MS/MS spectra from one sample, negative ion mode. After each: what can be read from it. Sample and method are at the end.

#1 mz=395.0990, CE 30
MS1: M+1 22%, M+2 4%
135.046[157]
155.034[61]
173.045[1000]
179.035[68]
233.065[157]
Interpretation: [M-H]- of C18H20O10; a weak lead is CC(=O)OC1C(O)CC(O)(C(=O)O)CC1OC(=O)C=Cc1ccc(O)c(O)c1 or something close to it. Likely class: Organooxygen compounds. (p = 0.53). Retention 3.4 min.
Annotated peaks: 135.046 = C8H7O2- | 155.034 = C7H7O4- | 173.045 = C7H9O5- | 179.035 = C9H7O4- | 233.065 = C9H13O7-
Structure candidates for C18H20O10 [M-H]-, most likely first: 0.35 CC(=O)OC1C(O)CC(O)(C(=O)O)CC1OC(=O)C=Cc1ccc(O)c(O)c1 | 0.06 CC(=O)OC1(C(=O)O)CC(O)C(OC(=O)C=Cc2ccc(O)c(O)c2)C(O)C1 | 0.05 CC(=O)OC1CC(O)(C(=O)O)CC(O)C1OC(=O)C=Cc1ccc(O)c(O)c1 (in silico) | 0.54 none of these

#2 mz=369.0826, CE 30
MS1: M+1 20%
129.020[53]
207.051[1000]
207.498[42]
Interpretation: Likely formula C16H18O10 ([M-H]-, ion C16H17O10-). (p = 1.00). Retention 3.4 min.
Annotated peaks: 129.020 = C5H5O4- | 207.051 = C7H11O7-
Structure candidates for C16H18O10 [M-H]-, most likely first: 0.12 O=C(C=Cc1ccc(O)c(O)c1)OC1CC(O)(C(=O)O)C(O)C(O)C1O | 0.06 O=C(C=Cc1ccc(O)c(O)c1)OC1C(O)C(O)CC(O)(C(=O)O)C1O (in silico) | 0.82 none of these

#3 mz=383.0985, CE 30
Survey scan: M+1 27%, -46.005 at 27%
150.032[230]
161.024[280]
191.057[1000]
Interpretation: The ion is C17H19O10-. Retention 3.4 min.

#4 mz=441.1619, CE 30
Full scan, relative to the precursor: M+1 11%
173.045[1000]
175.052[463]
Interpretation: Ion formula probably C17H29O13-. This scan alone may not settle the call. (p = 0.82). Retention 3.5 min.
Annotated peaks: 173.045 = C7H9O5-
Structure candidates for C16H28O11 [M+HCOO]-, most likely first: 0.20 CCC(C)C(=O)OC1OC(COC2OCC(O)C(O)C2O)C(O)C(O)C1O | 0.80 none of these

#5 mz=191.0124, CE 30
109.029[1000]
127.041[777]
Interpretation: Ion formula probably C7H8ClO4-. (p = 0.52) The spectrum may be mixed. Retention 3.5 min.
Annotated peaks: 109.029 = C6H5O2-

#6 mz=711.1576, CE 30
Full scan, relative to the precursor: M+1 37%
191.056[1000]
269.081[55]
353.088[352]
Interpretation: Likely formula C34H32O17 ([M-H]-, ion C34H31O17-). (p = 0.71). Retention 3.5 min.
Annotated peaks: 191.056 = C7H11O6- | 269.081 = C16H13O4- | 353.088 = C16H17O9-

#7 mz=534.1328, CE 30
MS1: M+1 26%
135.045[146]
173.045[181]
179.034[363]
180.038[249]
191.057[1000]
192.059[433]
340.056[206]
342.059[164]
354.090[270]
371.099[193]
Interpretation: Likely formula C25H26O13 ([M-H]-, ion C25H25O13-). Likely class: Organooxygen compounds. What was isolated is the M+1 isotope of that ion. (p = 0.91). Retention 3.5 min.

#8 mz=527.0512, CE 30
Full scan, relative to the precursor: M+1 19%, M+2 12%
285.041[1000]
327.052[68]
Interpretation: [M-H]- of C21H20O14S; a weak lead is Luteolin 7-sulfate-3'-glucoside, O=c1cc(-c2ccc(O)c(OC3OC(CO)C(O)C(O)C3O)c2)oc2cc(OS(=O)(=O)O)cc(O)c12 or something close to it. (p = 0.51). Retention 3.6 min.
Annotated peaks: 285.041 = C15H9O6-
Structure candidates for C21H20O14S [M-H]-, most likely first: 0.28 Luteolin 7-sulfate-3'-glucoside, O=c1cc(-c2ccc(O)c(OC3OC(CO)C(O)C(O)C3O)c2)oc2cc(OS(=O)(=O)O)cc(O)c12 | 0.72 none of these

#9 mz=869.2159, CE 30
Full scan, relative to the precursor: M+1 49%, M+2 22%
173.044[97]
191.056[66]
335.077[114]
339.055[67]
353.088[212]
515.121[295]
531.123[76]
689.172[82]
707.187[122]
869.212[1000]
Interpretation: Likely formula C41H42O21 ([M-H]-, ion C41H41O21-). (p = 0.77). Retention 3.6 min.
Annotated peaks: 191.056 = C7H11O6- | 335.077 = C16H15O8- | 339.055 = C11H15O12- | 353.088 = C16H17O9- | 515.121 = C25H23O12- | 689.172 = C32H33O17- | 869.212 = precursor

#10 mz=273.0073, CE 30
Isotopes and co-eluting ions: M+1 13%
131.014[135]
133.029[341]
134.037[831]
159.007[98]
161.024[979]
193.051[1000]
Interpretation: [M-H]- of C10H10O7S; a weak lead is methyl 3-(4-hydroxy-3-sulfooxyphenyl)prop-2-enoate, COC(=O)C=Cc1ccc(O)c(OS(=O)(=O)O)c1 or something close to it. (p = 0.51). Retention 3.6 min.
Annotated peaks: 133.029 = C8H5O2- | 134.037 = C8H6O2-• | 161.024 = C9H5O3- | 193.051 = C10H9O4-
Structure candidates for C10H10O7S [M-H]-, most likely first: 0.08 methyl 3-(4-hydroxy-3-sulfooxyphenyl)prop-2-enoate, COC(=O)C=Cc1ccc(O)c(OS(=O)(=O)O)c1 | 0.06 methyl 3-(3-hydroxy-4-sulfooxyphenyl)prop-2-enoate, COC(=O)C=Cc1ccc(OS(=O)(=O)O)c(O)c1 | 0.86 none of these

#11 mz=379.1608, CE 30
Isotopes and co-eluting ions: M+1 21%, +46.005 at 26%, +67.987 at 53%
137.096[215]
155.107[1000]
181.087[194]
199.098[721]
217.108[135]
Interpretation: Likely formula C16H28O10 ([M-H]-, ion C16H27O10-). Likely class: Fatty Acyls. (p = 0.70). Retention 3.6 min.
Annotated peaks: 155.107 = C9H15O2- | 181.087 = C10H13O3- | 199.098 = C10H15O4- | 217.108 = C10H17O5-

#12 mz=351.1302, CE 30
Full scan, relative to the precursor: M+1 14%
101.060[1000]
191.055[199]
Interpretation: Ion formula probably C14H23O10-. This scan alone may not settle the call. (p = 0.83). Retention 3.6 min.
Annotated peaks: 101.060 = C5H9O2- | 191.055 = C7H11O6-

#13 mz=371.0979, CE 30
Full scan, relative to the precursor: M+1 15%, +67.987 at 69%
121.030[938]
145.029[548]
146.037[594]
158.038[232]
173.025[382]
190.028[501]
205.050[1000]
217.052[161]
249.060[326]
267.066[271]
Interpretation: Ion formula probably C16H19O10-. (p = 0.80). Retention 3.7 min.
Annotated peaks: 145.029 = C9H5O2- | 146.037 = C9H6O2-• | 158.038 = C10H6O2-• | 190.028 = C10H6O4-• | 205.050 = C11H9O4- | 249.060 = C9H13O8-

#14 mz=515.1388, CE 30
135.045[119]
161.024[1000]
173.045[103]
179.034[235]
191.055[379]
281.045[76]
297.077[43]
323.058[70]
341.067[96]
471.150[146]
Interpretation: Ion formula probably C22H27O14-. This scan alone may not settle the call. (p = 0.66). Retention 3.7 min.
Annotated peaks: 135.045 = C8H7O2- | 161.024 = C9H5O3- | 173.045 = C7H9O5- | 179.034 = C9H7O4- | 191.055 = C7H11O6- | 281.045 = C16H9O5- | 471.150 = C21H27O12-

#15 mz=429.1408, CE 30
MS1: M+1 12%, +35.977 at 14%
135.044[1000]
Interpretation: [M-H]- of C19H26O11; a weak lead is Bungeiside C, CC(=O)c1ccc(OC2OC(COC3OCC(O)C(O)C3O)C(O)C(O)C2O)cc1 or something close to it. (p = 0.54). Retention 3.7 min.
Annotated peaks: 135.044 = C8H7O2-
Structure candidates for C19H26O11 [M-H]-, most likely first: 0.08 Bungeiside C, CC(=O)c1ccc(OC2OC(COC3OCC(O)C(O)C3O)C(O)C(O)C2O)cc1 | 0.07 CC(=O)c1ccc(OC2OC(COC3OCC(O)(CO)C3O)C(O)C(O)C2O)cc1 | 0.85 none of these

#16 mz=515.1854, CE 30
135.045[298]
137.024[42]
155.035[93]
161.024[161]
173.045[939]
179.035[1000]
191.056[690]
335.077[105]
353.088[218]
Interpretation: Reads as multiply charged ion. This ion alone may not settle the call. (p = 0.90) The spectrum may be mixed. Retention 3.8 min.

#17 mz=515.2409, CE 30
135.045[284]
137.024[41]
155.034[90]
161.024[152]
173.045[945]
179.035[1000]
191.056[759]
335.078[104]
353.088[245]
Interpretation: Candidate ion formulas, none certain: C27H35N2O8- (100% of fragment height). If right, neutral C27H36N2O8, [M-H]-. Assuming C27H35N2O8-: fragment formulas: 335.078 C16H15O8-, 191.056 C7H11O6-, 179.035 C9H7O4-, 173.045 C7H9O5-, 161.024 C9H5O3-, 155.034 C7H7O4-, 137.024 C7H5O3-, 135.045 C8H7O2-. The spectrum may be mixed. Retention 3.8 min.

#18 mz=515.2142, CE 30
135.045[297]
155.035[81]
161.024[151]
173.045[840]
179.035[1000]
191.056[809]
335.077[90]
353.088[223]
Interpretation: Candidate ion formulas, none certain: C24H35O12- (91% of fragment height). Assuming C24H35O12-: fragments: 353.088 C16H17O9-, 191.056 C7H11O6-, 179.035 C9H7O4-, 173.045 C7H9O5-, 161.024 C9H5O3-, 155.035 C7H7O4-, 135.045 C8H7O2-. The spectrum may be mixed. Retention 3.8 min.

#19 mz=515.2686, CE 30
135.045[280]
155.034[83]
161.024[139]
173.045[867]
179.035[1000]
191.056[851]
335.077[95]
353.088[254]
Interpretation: Reads as multiply charged ion. This ion alone may not settle the call. (p = 0.90) The spectrum may be mixed. Retention 3.8 min.

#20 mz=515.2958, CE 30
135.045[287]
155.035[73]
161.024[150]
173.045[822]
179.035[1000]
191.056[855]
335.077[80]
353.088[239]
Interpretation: Reads as multiply charged ion. This ion alone may not settle the call. (p = 0.90) The spectrum may be mixed. Retention 3.8 min.

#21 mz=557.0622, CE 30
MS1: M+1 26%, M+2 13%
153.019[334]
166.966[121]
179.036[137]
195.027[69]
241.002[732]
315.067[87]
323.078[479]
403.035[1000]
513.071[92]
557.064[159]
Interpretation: The ion is C22H21O15S-. (p = 0.99). Retention 3.8 min.
Annotated peaks: 153.019 = C7H5O4- | 166.966 = C3H3O6S- | 195.027 = C13H7S- | 241.002 = C6H9O8S- | 323.078 = C15H15O8- | 513.071 = C21H21O13S- | 557.064 = precursor

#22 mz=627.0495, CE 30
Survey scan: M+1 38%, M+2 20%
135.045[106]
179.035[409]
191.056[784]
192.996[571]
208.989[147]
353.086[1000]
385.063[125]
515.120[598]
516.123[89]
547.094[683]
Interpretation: Likely formula C25H24O15S2 ([M-H]-, ion C25H23O15S2-). (p = 0.82). Retention 3.8 min.
Annotated peaks: 135.045 = C8H7O2- | 179.035 = C9H7O4- | 192.996 = C9H5O3S- | 353.086 = C16H17O9- | 515.120 = C25H23O12-

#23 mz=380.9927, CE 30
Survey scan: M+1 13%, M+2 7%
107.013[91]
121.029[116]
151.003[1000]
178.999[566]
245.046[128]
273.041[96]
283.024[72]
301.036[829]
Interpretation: [M-H]- of C15H10O10S; a weak lead is quercetin 3'-sulfate, O=c1c(O)c(-c2ccc(O)c(OS(=O)(=O)O)c2)oc2cc(O)cc(O)c12 or something close to it. Likely class: Flavonoids. (p = 0.52). Retention 3.8 min.
Annotated peaks: 121.029 = C7H5O2- | 245.046 = C13H9O5- | 273.041 = C14H9O6- | 301.036 = C15H9O7-
Structure candidates for C15H10O10S [M-H]-, most likely first: 0.30 Quercetin 3-O-sulfate, O=c1c(OS(=O)(=O)O)c(-c2ccc(O)c(O)c2)oc2cc(O)cc(O)c12 | 0.19 quercetin 3'-sulfate, O=c1c(O)c(-c2ccc(O)c(OS(=O)(=O)O)c2)oc2cc(O)cc(O)c12 | 0.11 O=c1c(O)c(-c2ccc(OS(=O)(=O)O)c(O)c2)oc2cc(O)cc(O)c12 | 0.40 none of these

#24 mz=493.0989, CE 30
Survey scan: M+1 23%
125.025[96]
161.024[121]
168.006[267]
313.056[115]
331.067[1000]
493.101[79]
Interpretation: Likely formula C22H22O13 ([M-H]-, ion C22H21O13-). (p = 1.00). Retention 3.8 min.
Annotated peaks: 125.025 = C6H5O3- | 161.024 = C9H5O3- | 168.006 = C7H4O5-• | 313.056 = C13H13O9- | 331.067 = C13H15O10- | 493.101 = precursor
Structure candidates for C22H22O13 [M-H]-, most likely first: 0.12 O=C(C=Cc1ccc(O)c(O)c1)OC1OC(CO)C(O)C(OC(=O)c2cc(O)c(O)c(O)c2)C1O | 0.07 O=C(C=Cc1ccc(O)c(O)c1)OC1C(O)C(O)OC(CO)C1OC(=O)c1cc(O)c(O)c(O)c1 | 0.04 1-O-caffeoyl-(6-O-galloyl)-beta-d-glucopyranose, O=C(C=Cc1ccc(O)c(O)c1)OC1OC(COC(=O)c2cc(O)c(O)c(O)c2)C(O)C(O)C1O | 0.77 none of these

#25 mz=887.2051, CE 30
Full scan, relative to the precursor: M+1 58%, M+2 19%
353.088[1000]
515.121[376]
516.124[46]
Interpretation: Ion formula probably C44H39O20-. (p = 0.53). Retention 3.8 min.
Annotated peaks: 353.088 = C16H17O9-

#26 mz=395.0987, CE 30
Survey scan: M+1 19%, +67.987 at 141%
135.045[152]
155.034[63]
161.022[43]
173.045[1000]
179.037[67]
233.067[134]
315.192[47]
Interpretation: [M-H]- of C18H20O10; a weak lead is CC(=O)OC1C(O)CC(O)(C(=O)O)CC1OC(=O)C=Cc1ccc(O)c(O)c1 or something close to it. (p = 0.53). Retention 3.9 min.
Annotated peaks: 135.045 = C8H7O2- | 155.034 = C7H7O4- | 173.045 = C7H9O5- | 233.067 = C9H13O7-
Structure candidates for C18H20O10 [M-H]-, most likely first: 0.35 CC(=O)OC1C(O)CC(O)(C(=O)O)CC1OC(=O)C=Cc1ccc(O)c(O)c1 | 0.06 CC(=O)OC1(C(=O)O)CC(O)C(OC(=O)C=Cc2ccc(O)c(O)c2)C(O)C1 | 0.05 CC(=O)OC1CC(O)(C(=O)O)CC(O)C1OC(=O)C=Cc1ccc(O)c(O)c1 (in silico) | 0.54 none of these

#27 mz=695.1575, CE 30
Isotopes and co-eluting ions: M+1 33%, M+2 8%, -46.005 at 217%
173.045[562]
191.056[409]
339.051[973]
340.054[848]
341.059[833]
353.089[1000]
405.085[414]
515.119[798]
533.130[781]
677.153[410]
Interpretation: Ion formula probably C34H29O16-. What was isolated is the M+2 isotope of that ion. (p = 0.72). Retention 3.9 min.

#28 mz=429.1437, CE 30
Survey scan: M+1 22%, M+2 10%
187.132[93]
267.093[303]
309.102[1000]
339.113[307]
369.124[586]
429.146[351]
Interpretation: Unassigned. Retention 3.9 min.

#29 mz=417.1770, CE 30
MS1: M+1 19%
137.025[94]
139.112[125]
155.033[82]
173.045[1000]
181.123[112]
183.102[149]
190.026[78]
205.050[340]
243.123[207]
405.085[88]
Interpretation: Ion formula probably C19H29O10-. (p = 0.74). Retention 3.9 min.
Annotated peaks: 137.025 = C7H5O3- | 139.112 = C9H15O- | 173.045 = C7H9O5- | 181.123 = C11H17O2- | 183.102 = C10H15O3- | 205.050 = C11H9O4- | 243.123 = C12H19O5-

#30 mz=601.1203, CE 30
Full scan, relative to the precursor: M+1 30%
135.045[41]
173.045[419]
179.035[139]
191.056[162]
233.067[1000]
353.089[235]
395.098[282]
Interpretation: [M-H]- of C28H26O15; a weak lead is O=C(O)CC(=O)OC1C(O)CC(OC(=O)C=Cc2ccc(O)c(O)c2)(C(=O)O)CC1OC(=O)C=Cc1ccc(O)c(O)c1 or something close to it. Likely class: Carboxylic acids and derivatives. (p = 0.53). Retention 4.0 min.
Annotated peaks: 135.045 = C8H7O2- | 173.045 = C7H9O5- | 179.035 = C9H7O4- | 191.056 = C7H11O6- | 233.067 = C9H13O7- | 395.098 = C18H19O10-
Structure candidates for C28H26O15 [M-H]-, most likely first: 0.19 O=C(O)CC(=O)OC1C(OC(=O)C=Cc2ccc(O)c(O)c2)CC(O)(C(=O)O)CC1OC(=O)C=Cc1ccc(O)c(O)c1 | 0.10 O=C(O)CC(=O)OC1CC(O)(C(=O)O)CC(OC(=O)C=Cc2ccc(O)c(O)c2)C1OC(=O)C=Cc1ccc(O)c(O)c1 | 0.10 O=C(O)CC(=O)OC1CC(OC(=O)C=Cc2ccc(O)c(O)c2)(C(=O)O)CC(OC(=O)C=Cc2ccc(O)c(O)c2)C1O | 0.07 O=C(O)CC(=O)OC1C(O)CC(OC(=O)C=Cc2ccc(O)c(O)c2)(C(=O)O)CC1OC(=O)C=Cc1ccc(O)c(O)c1 | 0.06 COC(=O)C(=O)OC1(C(=O)O)CC(OC(=O)C=Cc2ccc(O)c(O)c2)C(O)C(OC(=O)C=Cc2ccc(O)c(O)c2)C1 | 0.48 none of these

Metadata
Species: Ipomoea batatas
Mass spectrometer: Shimadzu LCMS-9030
Preparation in this study: Leaves ground in liquid nitrogen, extracted with 80% ice-cold methanol, sonicated, centrifuged, filtered (0.22 µm). Reversed-phase C18 UHPLC, Shimadzu LCMS-9030 qTOF, negative mode.
Study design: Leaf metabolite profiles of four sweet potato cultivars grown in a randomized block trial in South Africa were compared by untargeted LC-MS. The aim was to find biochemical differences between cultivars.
Run details: strain: Jane; method: reversed-phase C18, negative mode, Shimadzu LCMS-9030 qTOF; material: leaves; extract: 80% methanol
Project: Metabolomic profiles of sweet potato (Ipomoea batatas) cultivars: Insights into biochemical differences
